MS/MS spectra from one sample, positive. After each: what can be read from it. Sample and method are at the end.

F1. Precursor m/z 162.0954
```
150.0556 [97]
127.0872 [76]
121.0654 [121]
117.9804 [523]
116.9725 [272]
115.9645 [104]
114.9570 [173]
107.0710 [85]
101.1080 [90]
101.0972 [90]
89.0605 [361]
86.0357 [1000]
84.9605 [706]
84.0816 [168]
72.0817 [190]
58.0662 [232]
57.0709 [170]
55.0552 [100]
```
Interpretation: Fragments with one fitting formula: 101.1080 C5H13N2+, 101.0972 C6H13O+, 84.0816 C5H10N+, 72.0817 C4H10N+, 55.0552 C4H7+. Possible markers: 84.0816 (lysine or pipecolate immonium). Retention 439 s.

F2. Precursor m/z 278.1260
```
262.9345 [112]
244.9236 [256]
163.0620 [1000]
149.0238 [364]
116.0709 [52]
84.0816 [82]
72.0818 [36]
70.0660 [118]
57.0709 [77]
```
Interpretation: [M+H]+ of C12H15N5O3, probably Queuine, Nc1nc2[nH]cc(CNC3C=CC(O)C3O)c2c(=O)[nH]1. Likely class: Pyrrolopyrimidines. Retention 444 s.
Chance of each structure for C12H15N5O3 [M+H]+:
  0.85 Queuine, Nc1nc2[nH]cc(CNC3C=CC(O)C3O)c2c(=O)[nH]1
  0.15 other

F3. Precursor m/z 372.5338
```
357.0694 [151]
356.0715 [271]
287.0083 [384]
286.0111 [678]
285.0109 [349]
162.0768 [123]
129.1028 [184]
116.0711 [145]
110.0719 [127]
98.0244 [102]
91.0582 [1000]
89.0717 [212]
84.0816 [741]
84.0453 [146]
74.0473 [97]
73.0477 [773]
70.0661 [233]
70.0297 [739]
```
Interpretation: Fragments with one fitting formula: 129.1028 C6H13N2O+, 116.0711 C5H10NO2+, 110.0719 C5H8N3+, 89.0717 C3H9N2O+, 84.0816 C5H10N+, 84.0453 C4H6NO+, 70.0661 C4H8N+, 70.0297 C3H4NO+. Possible markers: 84.0816 (lysine or pipecolate immonium), 70.0661 (proline immonium). Retention 448 s.

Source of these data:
Species: Mus musculus
Mass spectrometer: Q-Exactive
Study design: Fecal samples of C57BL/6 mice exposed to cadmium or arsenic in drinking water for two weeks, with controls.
Material: feces
Method: nanoLC Q-Exactive positive DDA
Medium: drinking water
Time: 2 weeks exposure
Strain: C57BL/6
Title: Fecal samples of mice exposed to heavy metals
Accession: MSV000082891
